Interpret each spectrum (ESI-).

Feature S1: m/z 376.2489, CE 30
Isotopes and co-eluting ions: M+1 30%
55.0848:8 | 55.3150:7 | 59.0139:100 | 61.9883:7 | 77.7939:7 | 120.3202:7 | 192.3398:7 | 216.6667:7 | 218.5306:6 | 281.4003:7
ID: Best ion formula, uncertain: C22H34NO4-. (p = 0.68). RT = 2.1 min

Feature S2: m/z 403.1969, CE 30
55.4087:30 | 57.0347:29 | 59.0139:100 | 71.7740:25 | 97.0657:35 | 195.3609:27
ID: The ion is C19H31O9-. (p = 0.97) The spectrum may be mixed. RT = 2.1 min

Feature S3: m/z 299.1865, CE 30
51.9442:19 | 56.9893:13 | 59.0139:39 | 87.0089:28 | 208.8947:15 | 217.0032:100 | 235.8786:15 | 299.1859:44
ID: Best ion formula, uncertain: C16H27O5-. This scan alone may not settle the call. The spectrum may be mixed. RT = 2.1 min

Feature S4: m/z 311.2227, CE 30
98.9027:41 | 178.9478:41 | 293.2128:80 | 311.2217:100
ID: Precursor loses H2O to 293.2128. Ion C18H31O4-, likely [M-H]- of C18H32O4; structure open. The spectrum may be mixed. RT = 2.1 min

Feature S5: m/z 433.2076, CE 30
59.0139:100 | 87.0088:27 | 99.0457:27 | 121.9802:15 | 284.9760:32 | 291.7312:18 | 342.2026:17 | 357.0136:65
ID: Best ion formula, uncertain: C20H33O10-. This scan alone may not settle the call. (p = 0.89) The spectrum may be mixed. RT = 2.1 min

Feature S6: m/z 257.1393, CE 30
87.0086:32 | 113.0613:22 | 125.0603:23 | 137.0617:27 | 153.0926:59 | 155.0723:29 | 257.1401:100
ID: Best ion formula, uncertain: C13H21O5-. (p = 0.83) The spectrum may be mixed. RT = 2.1 min

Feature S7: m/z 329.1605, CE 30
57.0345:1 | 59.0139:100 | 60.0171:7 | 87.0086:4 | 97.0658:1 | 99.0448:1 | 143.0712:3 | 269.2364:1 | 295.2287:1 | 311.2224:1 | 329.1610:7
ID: Best ion formula, uncertain: C16H25O7-. Another ion of the same compound would help confirm this. (p = 0.83) The spectrum may be mixed. RT = 2.1 min

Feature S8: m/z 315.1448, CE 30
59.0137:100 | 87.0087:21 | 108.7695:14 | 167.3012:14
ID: Fragment formulas: 87.0087 C3H3O3-, 59.0137 C2H3O2-. Best ion formula, uncertain: C15H23O7-. (p = 0.68) The spectrum may be mixed. RT = 2.1 min

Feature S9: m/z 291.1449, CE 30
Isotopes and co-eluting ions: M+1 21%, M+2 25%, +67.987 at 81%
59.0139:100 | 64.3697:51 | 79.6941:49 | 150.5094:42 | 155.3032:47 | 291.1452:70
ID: The ion is C13H23O7-. Another ion of the same compound would help confirm this. Some main peaks are unassigned, so the spectrum may be mixed. RT = 2.1 min

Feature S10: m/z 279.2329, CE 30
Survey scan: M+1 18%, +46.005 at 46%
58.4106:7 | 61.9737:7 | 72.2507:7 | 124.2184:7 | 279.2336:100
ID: Best ion formula, uncertain: C18H31O2-. Another ion of the same compound would help confirm this. RT = 2.1 min

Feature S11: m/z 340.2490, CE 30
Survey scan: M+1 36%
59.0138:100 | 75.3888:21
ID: Best ion formula, uncertain: C19H34NO4-. This scan alone may not settle the call. (p = 0.87). RT = 2.1 min

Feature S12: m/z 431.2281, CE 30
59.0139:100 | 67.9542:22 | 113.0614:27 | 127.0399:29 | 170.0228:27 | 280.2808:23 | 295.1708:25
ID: The ion is C21H35O9-. This scan alone may not settle the call. (p = 0.98) The spectrum may be mixed. RT = 2.1 min

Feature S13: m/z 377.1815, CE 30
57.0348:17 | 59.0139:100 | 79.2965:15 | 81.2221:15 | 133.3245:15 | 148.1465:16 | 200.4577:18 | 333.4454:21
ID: Best ion formula, uncertain: C17H29O9-. (p = 0.89) The spectrum may be mixed. RT = 2.1 min

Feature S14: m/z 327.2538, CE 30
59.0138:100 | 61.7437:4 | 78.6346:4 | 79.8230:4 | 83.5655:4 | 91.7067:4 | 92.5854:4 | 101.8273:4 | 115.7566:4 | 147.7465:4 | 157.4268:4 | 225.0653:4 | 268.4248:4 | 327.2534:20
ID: The ion is C19H35O4-. This scan alone may not settle the call. (p = 0.96) The spectrum may be mixed. RT = 2.1 min

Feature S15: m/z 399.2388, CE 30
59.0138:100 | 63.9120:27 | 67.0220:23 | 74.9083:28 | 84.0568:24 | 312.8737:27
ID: The ion is C21H35O7-. This scan alone may not settle the call. The spectrum may be mixed. RT = 2.1 min

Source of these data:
Sample origin: Caenorhabditis elegans
Instrument: Thermo Orbitrap ID-X Tribrid
Sample metadata: medium: NGM plates with OP50, 51 mM NaCl; time: day 1 adult; method: negative mode lipidomics, C18; material: whole worms (day 1 adults); genotype: wild type; sample source: C.Elegans tissue
Dataset: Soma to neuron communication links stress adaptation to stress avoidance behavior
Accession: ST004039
